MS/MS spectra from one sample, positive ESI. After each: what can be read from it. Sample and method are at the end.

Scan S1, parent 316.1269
(70.0655, 0.45) "C4H8N+"
(72.0811, 0.17) "C4H10N+"
(84.0809, 0.10) "C5H10N+"
(86.0966, 0.10) "C5H12N+"
(120.0805, 0.06) "C8H10N+"
(123.0528, 0.07) "C4H8N2NaO+"
(129.1022, 0.16) "C6H13N2O+"
(142.0629, 0.08) "C8H9NNa+"
(151.0480, 0.31) "C5H8N2NaO2+"
(152.0320, 0.26) "C5H7NNaO3+"
(169.0587, 0.42) "C5H10N2NaO3+"
(169.1330, 0.06) "C9H17N2O+"
(180.0269, 0.06) "C6H7NNaO4+"
(197.1291, 0.05) "C10H17N2O2+"
(213.0882, 0.05) "C12H14NaO2+"
(214.9633, 0.16)
(217.1189, 0.19) "C9H17N2O4+ (loss of C5H2NNa)"
(316.1269, 1.00) "C14H19N3NaO4+ (precursor)"
ID: [M+Na]+ of C14H19N3O4; probably Phe-Gln, NC(=O)CCC(NC(=O)C(N)Cc1ccccc1)C(=O)O or a near isomer. Likely class: Carboxylic acids and derivatives. (p = 0.89). tR 0.5 min.
Candidates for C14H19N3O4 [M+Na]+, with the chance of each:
- Phe-Gln, NC(=O)CCC(NC(=O)C(N)Cc1ccccc1)C(=O)O: 0.89
- something else: 0.11

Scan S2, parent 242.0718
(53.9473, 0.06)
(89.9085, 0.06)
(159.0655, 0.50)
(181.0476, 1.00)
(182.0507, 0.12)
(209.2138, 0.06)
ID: [M+Na]+ of C9H14O6, probably triacetin, CC(=O)OCC(COC(C)=O)OC(C)=O. What was isolated is the M+1 isotope of that ion. (p = 0.84). tR 0.1 min.

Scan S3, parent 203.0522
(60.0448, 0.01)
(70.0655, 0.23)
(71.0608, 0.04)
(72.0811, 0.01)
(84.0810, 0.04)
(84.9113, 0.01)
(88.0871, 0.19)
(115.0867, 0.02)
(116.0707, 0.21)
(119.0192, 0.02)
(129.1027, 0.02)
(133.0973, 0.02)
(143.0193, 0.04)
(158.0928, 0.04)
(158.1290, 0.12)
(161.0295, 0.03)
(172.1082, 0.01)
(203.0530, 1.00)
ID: No formula scored well. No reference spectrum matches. tR 0.2 min.

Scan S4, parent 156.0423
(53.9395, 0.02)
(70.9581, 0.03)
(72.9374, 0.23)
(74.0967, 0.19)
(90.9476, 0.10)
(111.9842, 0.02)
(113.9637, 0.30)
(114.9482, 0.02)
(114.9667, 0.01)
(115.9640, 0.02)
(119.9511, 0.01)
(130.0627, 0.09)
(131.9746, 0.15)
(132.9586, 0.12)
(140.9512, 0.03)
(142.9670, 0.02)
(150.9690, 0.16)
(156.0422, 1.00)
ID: Likely inorganic or metal-containing ion. A better scan would help confirm this. (p = 0.78). tR 0.0 min.

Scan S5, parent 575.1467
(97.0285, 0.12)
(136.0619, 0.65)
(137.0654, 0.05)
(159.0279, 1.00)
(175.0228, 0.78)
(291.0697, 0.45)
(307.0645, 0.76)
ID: Fragments with one fitting formula: 136.0619 C5H6N5+, 97.0285 C5H5O2+. No formula scored well. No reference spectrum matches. tR 0.4 min.

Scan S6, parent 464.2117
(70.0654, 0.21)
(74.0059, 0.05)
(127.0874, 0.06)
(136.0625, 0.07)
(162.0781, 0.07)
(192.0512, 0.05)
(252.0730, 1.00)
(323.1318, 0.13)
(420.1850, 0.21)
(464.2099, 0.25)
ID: Tentative composition C25H30N5O2S+. A better scan would help confirm this. tR 0.5 min.

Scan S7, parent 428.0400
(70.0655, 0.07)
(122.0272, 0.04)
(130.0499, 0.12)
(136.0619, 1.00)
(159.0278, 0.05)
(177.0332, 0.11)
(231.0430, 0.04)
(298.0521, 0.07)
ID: Fragments with one fitting formula: 136.0619 C5H6N5+, 130.0499 C5H8NO3+, 70.0655 C4H8N+. No formula scored well. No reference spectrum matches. tR 0.4 min.

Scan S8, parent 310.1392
(70.0655, 0.92) "C4H8N+"
(76.0217, 0.16)
(78.0176, 0.12)
(83.0605, 0.44) "C4H7N2+"
(84.0446, 0.46) "C4H6NO+"
(98.0600, 0.21) "C5H8NO+"
(116.0706, 0.21) "C5H10NO2+"
(126.0550, 0.23) "C6H8NO2+"
(136.0758, 0.60) "C8H10NO+"
(162.0219, 0.09)
(164.0172, 0.13)
(165.0549, 0.22) "C9H9O3+"
(182.0811, 0.40) "C9H12NO3+"
(195.1131, 0.15) "C10H15N2O2+"
(213.1235, 1.00) "C10H17N2O3+ (loss of C4H3NO2)"
(247.1078, 0.38) "C13H15N2O3+ (loss of CH5NO2)"
(292.1288, 0.57) "C14H18N3O4+ (loss of H2O)"
(293.1103, 0.18)
ID: [M+H]+ of C14H19N3O5; a weak lead is Gln-Tyr, NC(=O)CCC(N)C(=O)NC(Cc1ccc(O)cc1)C(=O)O or something close to it. Likely class: Carboxylic acids and derivatives. (p = 0.52). tR 0.4 min.
Candidates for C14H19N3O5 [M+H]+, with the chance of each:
- Gln-Tyr, NC(=O)CCC(N)C(=O)NC(Cc1ccc(O)cc1)C(=O)O: 0.52
- something else: 0.48

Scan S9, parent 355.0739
(76.0219, 0.04) "C2H6NS+"
(76.0395, 0.05) "C2H6NO2+"
(85.0399, 0.09) "C3H5N2O+"
(92.0165, 0.08) "C2H6NOS+"
(107.9938, 0.07)
(112.0394, 0.04) "C5H6NO2+"
(113.0347, 0.06) "C4H5N2O2+"
(130.0500, 0.32) "C5H8NO3+"
(131.0453, 0.42) "C4H7N2O3+"
(131.9937, 0.05)
(162.0219, 0.08) "C5H8NO3S+"
(177.0330, 1.00) "C5H9N2O3S+"
(179.0487, 0.12) "C5H11N2O3S+"
(184.0739, 0.04)
(209.0055, 0.13) "C5H9N2O3S2+"
(211.0207, 0.13) "C5H11N2O3S2+"
(235.0208, 0.31) "C7H11N2O3S2+"
(355.0746, 0.19) "C10H19N4O6S2+ (precursor)"
ID: [M+H]+ of C10H18N4O6S2; probably Cys-Gly disulfide, NC(CSSCC(N)C(=O)NCC(=O)O)C(=O)NCC(=O)O or a near isomer. Likely class: Carboxylic acids and derivatives. (p = 0.74). tR 0.3 min.
Candidates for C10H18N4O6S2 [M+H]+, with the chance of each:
- Cys-Gly disulfide, NC(CSSCC(N)C(=O)NCC(=O)O)C(=O)NCC(=O)O: 0.74
- something else: 0.26

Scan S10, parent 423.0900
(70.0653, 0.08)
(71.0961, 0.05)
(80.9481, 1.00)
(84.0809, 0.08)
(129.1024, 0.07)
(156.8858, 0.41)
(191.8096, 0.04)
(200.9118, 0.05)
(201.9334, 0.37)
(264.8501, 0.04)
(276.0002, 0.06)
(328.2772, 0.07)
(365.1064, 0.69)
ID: Likely inorganic or metal-containing ion. (p = 0.80). tR 0.3 min.

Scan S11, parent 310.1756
(70.0654, 0.85) "C4H8N+"
(76.0218, 0.30)
(78.0175, 0.33)
(83.0605, 0.31) "C4H7N2+"
(84.0446, 0.41) "C4H6NO+"
(98.0601, 0.21) "C5H8NO+"
(116.0706, 0.18) "C5H10NO2+"
(126.0548, 0.22) "C6H8NO2+"
(130.0499, 0.15) "C5H8NO3+"
(136.0758, 0.47) "C8H10NO+"
(164.0170, 0.18)
(165.0549, 0.13) "C9H9O3+"
(182.0814, 0.26) "C9H12NO3+"
(195.1129, 0.18) "C10H15N2O2+"
(213.1235, 1.00) "C10H17N2O3+ (loss of C5H7NO)"
(247.1080, 0.25) "C13H15N2O3+ (loss of C2H9NO)"
(292.1291, 0.41)
(310.1756, 0.38) "C15H24N3O4+ (precursor)"
ID: [M+H]+ of C15H23N3O4; probably Pro-Pro-Pro, O=C(O)C1CCCN1C(=O)C1CCCN1C(=O)C1CCCN1 or a near isomer. Likely class: Polypeptides. (p = 0.74). tR 0.4 min.
Candidates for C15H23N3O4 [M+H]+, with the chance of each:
- Pro-Pro-Pro, O=C(O)C1CCCN1C(=O)C1CCCN1C(=O)C1CCCN1: 0.74
- something else: 0.26

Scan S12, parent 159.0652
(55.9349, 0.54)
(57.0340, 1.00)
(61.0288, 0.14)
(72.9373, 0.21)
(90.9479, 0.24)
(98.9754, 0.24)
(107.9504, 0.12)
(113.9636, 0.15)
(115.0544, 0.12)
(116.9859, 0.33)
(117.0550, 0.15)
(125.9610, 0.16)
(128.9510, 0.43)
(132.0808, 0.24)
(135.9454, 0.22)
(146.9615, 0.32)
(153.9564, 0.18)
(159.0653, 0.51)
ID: Losses from the precursor: C2H2O to 117.0550. Fragments with one fitting formula: 117.0550 C5H9O3+, 61.0288 C2H5O2+, 57.0340 C3H5O+. No formula scored well. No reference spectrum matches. tR 0.4 min.

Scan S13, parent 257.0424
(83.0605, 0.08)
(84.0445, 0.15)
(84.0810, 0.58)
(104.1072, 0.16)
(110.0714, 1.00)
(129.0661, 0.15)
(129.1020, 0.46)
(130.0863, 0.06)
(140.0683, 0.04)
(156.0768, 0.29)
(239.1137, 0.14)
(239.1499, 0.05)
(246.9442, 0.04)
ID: Fragments with one fitting formula: 156.0768 C6H10N3O2+, 129.0661 C5H9N2O2+, 110.0714 C5H8N3+, 84.0445 C4H6NO+, 83.0605 C4H7N2+. No formula scored well. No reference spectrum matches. tR 0.2 min.

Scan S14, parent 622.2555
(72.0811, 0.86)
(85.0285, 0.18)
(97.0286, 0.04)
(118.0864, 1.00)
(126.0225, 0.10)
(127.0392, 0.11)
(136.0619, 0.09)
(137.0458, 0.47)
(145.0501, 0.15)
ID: Fragments with one fitting formula: 137.0458 C5H5N4O+, 136.0619 C5H6N5+, 127.0392 C6H7O3+, 118.0864 C5H12NO2+, 85.0285 C4H5O2+, 72.0811 C4H10N+. No formula scored well. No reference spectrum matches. tR 0.3 min.

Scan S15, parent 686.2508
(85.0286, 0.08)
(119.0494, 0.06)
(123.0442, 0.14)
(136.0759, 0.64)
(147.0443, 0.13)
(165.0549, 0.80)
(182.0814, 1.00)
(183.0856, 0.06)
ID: Fragments with one fitting formula: 136.0759 C8H10NO+, 123.0442 C7H7O2+, 85.0286 C4H5O2+. No formula scored well. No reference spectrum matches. tR 0.4 min.

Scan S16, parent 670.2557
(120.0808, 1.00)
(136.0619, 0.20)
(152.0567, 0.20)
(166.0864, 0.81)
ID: Fragments with one fitting formula: 136.0619 C5H6N5+, 120.0808 C8H10N+. No formula scored well. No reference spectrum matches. tR 0.5 min.

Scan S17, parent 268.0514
(110.0715, 0.07) "C5H8N3+"
(122.0714, 0.05) "C6H8N3+"
(136.0619, 1.00)
(137.0459, 0.12)
(156.0770, 0.11) "C6H10N3O2+"
(164.9886, 0.92) "C5H6KN2S+"
(180.9834, 0.78) "C5H6KN2OS+ (loss of C4H9NO)"
(194.0150, 0.20) "C6H9KN3S+ (loss of C3H6O2)"
(208.0306, 0.24) "C7H11KN3S+ (loss of C2H4O2)"
(208.9782, 0.08) "C6H6KN2O2S+ (loss of C3H9N)"
(224.0621, 0.12) "C8H15KN3S+ (loss of CO2)"
(268.0518, 0.68) "C9H15KN3O2S+ (precursor)"
ID: The ion is C9H15KN3O2S+. This ion alone may not settle the call. (p = 0.98). tR 0.3 min.

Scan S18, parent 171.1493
(55.0547, 0.04) "C4H7+"
(72.0447, 0.69) "C3H6NO+ (loss of C6H13N)"
(83.0856, 0.16) "C6H11+ (loss of C3H8N2O)"
(89.0710, 0.89) "C3H9N2O+ (loss of C6H10)"
(125.9609, 0.07)
(130.9663, 0.11)
(148.9770, 0.26)
(171.1493, 1.00) "C9H19N2O+ (precursor)"
ID: Likely formula C9H18N2O ([M+H]+, ion C9H19N2O+). (p = 0.89). tR 0.0 min.
Candidates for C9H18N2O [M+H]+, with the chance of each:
- 3-Cyclohexyl-1,1-dimethylurea, CN(C)C(=O)NC1CCCCC1: 0.28
- something else: 0.72

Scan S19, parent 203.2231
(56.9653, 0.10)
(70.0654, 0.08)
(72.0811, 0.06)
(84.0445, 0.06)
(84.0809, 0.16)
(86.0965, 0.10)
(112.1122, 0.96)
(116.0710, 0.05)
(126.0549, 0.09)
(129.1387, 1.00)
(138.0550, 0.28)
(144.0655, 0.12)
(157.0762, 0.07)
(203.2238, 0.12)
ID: The ion is C10H27N4+. A better scan would help confirm this. tR 0.5 min.

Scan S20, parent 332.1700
(60.0812, 0.12) "C3H10N+"
(70.0653, 0.05) "C4H8N+"
(85.0285, 1.00) "C4H5O2+"
(86.0965, 0.09) "C5H12N+"
(103.0388, 0.05) "C4H7O3+"
(107.0493, 0.15) "C7H7O+"
(111.0441, 0.11) "C6H7O2+"
(125.0598, 0.06) "C7H9O2+"
(129.0545, 0.05) "C6H9O3+"
(135.0441, 0.22) "C8H7O2+"
(151.0480, 0.11)
(152.0319, 0.11)
(153.0547, 0.14) "C8H9O3+"
(159.0278, 0.26)
(169.0590, 0.20)
(171.0653, 0.31) "C8H11O4+"
(255.0866, 0.14) "C12H15O6+ (loss of C3H11NO)"
(332.1705, 0.88) "C15H26NO7+ (precursor)"
ID: Tentatively the lipid CAR 8:2;O3 (C15H25NO7, [M+H]+). (p = 0.50). tR 0.5 min.

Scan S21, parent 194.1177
(58.0656, 0.20) "C3H8N+"
(107.0491, 0.04) "C7H7O+ (loss of C4H9NO)"
(135.0441, 0.70) "C8H7O2+ (loss of C3H9N)"
(194.1176, 1.00) "C11H16NO2+ (precursor)"
ID: [M]+ of C11H16NO2; best candidate, uncertain: (4-carboxyphenyl)methyl-trimethylazanium, C[N+](C)(C)Cc1ccc(C(=O)O)cc1. (p = 0.58). tR 0.0 min.
Candidates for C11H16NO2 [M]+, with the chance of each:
- (4-carboxyphenyl)methyl-trimethylazanium, C[N+](C)(C)Cc1ccc(C(=O)O)cc1: 0.58
- (3-carboxyphenyl)methyl-trimethylazanium, C[N+](C)(C)Cc1cccc(C(=O)O)c1: 0.06
- something else: 0.36

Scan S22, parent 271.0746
(134.0601, 0.17) "C8H8NO+"
(137.0459, 0.05)
(139.0502, 0.13) "C6H7N2O2+"
(149.0709, 0.05) "C8H9N2O+"
(150.0551, 0.18) "C8H8NO2+"
(152.0707, 1.00) "C8H10NO2+"
(163.0866, 0.05) "C9H11N2O+"
(175.0865, 0.07) "C10H11N2O+ (loss of CH4O3S)"
(176.0945, 0.25) "C10H12N2O+•"
(219.0767, 0.17) "C11H11N2O3+ (loss of H4OS)"
(227.0850, 0.18) "C10H15N2O2S+ (loss of CO2)"
(237.0871, 0.10) "C11H13N2O4+ (loss of H2S)"
(271.0746, 0.37) "C11H15N2O4S+ (precursor)"
ID: [M+H]+ of C11H14N2O4S; best candidate, uncertain: Cc1ncc(CO)c(C2NC(C(=O)O)CS2)c1O. (p = 0.54). tR 0.4 min.
Candidates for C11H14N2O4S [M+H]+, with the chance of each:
- Cc1ncc(CO)c(C2NC(C(=O)O)CS2)c1O: 0.54
- Cc1ncc(CO)c(C=NC(CS)C(=O)O)c1O (in silico): 0.07
- something else: 0.39

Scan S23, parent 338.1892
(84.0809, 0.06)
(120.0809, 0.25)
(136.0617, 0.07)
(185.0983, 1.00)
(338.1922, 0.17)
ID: Candidate ion formulas, none certain: C17H28N3O2S+ 0.55. Top candidate: [M+H]+ of C17H27N3O2S. Assuming C17H28N3O2S+: assigned ions: 120.0809 C8H10N+, 84.0809 C5H10N+. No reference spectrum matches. tR 0.5 min.

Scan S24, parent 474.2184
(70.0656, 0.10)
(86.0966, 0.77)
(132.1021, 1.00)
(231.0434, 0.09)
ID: Fragments with one fitting formula: 132.1021 C6H14NO2+, 86.0966 C5H12N+, 70.0656 C4H8N+. No formula scored well. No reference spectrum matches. tR 0.4 min.

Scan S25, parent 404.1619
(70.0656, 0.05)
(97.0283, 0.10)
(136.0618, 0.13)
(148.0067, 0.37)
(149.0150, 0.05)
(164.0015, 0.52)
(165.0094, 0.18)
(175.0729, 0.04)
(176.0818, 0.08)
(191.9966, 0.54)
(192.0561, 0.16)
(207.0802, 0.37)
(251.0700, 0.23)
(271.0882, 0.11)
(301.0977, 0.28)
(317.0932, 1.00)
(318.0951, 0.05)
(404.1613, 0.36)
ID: Fragments with one fitting formula: 136.0618 C5H6N5+, 97.0283 C5H5O2+, 70.0656 C4H8N+. No formula scored well. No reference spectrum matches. tR 0.5 min.

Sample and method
Sample origin: Mus musculus
MS platform: Q Exactive
Preparation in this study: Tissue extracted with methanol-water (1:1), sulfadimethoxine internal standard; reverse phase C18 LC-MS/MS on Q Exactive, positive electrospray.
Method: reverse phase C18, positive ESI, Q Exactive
Extract: methanol-water (1:1)
Project: ABX 3D Mouse Plates 1-16
